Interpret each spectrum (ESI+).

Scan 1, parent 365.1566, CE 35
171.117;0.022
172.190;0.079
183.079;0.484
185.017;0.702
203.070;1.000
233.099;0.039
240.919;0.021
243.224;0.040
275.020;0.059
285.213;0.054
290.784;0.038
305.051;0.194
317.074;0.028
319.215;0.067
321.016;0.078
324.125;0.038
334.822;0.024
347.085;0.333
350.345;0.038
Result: No formula scored well. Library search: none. It comes off at 1182 s.

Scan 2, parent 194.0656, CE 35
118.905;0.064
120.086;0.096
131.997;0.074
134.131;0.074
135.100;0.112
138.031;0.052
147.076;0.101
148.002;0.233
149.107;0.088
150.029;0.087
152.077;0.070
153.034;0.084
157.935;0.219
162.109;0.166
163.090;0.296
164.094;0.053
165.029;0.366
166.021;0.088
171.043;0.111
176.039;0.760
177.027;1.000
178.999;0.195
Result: No formula scored well. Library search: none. It comes off at 1184 s.

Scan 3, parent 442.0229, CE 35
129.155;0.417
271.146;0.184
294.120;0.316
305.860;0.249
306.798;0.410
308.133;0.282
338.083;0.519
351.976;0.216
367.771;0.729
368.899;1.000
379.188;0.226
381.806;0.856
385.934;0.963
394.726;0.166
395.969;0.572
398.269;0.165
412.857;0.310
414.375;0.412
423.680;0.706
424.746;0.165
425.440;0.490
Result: Reads as inorganic or metal-containing ion. (p = 0.65). It comes off at 1207 s.

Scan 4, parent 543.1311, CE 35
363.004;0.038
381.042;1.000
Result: Formula candidates: C16H32O18P+ 0.83; C18H32KO16+ 0.16. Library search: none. It comes off at 1217 s.

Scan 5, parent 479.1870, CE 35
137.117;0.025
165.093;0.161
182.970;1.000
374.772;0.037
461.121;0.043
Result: No formula scored well. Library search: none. It comes off at 1222 s.

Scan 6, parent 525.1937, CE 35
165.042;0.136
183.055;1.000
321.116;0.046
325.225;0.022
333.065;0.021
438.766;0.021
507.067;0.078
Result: No formula scored well. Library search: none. It comes off at 1252 s.

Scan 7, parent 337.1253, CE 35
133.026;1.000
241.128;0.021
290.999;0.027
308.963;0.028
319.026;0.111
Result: Formula candidates: C15H22NaO7+ 0.24. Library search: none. It comes off at 1260 s.

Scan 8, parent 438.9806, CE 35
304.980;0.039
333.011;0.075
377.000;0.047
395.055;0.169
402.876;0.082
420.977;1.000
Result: Reads as inorganic or metal-containing ion. This scan alone may not settle the call. (p = 0.78). It comes off at 1261 s.

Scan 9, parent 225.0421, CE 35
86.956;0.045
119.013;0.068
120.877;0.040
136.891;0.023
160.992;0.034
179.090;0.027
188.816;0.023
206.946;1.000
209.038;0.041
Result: Reads as inorganic or metal-containing ion. (p = 0.65) The spectrum may be mixed. It comes off at 1295 s.

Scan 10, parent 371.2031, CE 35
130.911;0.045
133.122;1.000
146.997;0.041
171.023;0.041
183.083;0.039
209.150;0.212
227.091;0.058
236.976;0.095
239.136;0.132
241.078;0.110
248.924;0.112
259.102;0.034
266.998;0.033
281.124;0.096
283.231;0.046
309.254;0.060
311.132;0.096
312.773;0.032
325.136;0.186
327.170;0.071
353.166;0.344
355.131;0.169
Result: Losses from the precursor: C6H10O5 to 209.150. No formula scored well. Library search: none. It comes off at 1340 s.

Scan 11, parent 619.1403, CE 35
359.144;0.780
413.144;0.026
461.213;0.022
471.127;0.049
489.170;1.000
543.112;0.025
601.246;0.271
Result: Formula candidates: C28H31N2O10S2+ 0.12. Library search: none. It comes off at 1394 s.

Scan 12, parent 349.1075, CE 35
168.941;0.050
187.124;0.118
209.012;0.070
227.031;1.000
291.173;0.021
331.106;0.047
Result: No formula scored well. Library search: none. It comes off at 1540 s.

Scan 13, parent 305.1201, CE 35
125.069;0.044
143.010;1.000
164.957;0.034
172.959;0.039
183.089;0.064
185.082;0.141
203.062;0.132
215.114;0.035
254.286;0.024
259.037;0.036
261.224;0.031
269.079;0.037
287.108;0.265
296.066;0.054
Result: Formula candidates: C11H22NaO8+ 0.24. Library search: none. It comes off at 1679 s.

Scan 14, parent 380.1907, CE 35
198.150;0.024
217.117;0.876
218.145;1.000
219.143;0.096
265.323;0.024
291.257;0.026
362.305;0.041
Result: Best ion formula, uncertain: C16H30NO9+. It comes off at 1710 s.

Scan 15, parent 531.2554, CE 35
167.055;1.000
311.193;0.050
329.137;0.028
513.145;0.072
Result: No formula scored well. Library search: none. It comes off at 1782 s.

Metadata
Listed for the study as a whole: Petroselinum crispum, blank sample
MS platform: LTQ-FT (Thermo Fisher Scientific)
Sample metadata: organism: Petroselinum crispum; treatment: greenhouse grown, 15N labeled; cultivar: Paramount
Data set: LC-MS analysis of parsley
Repository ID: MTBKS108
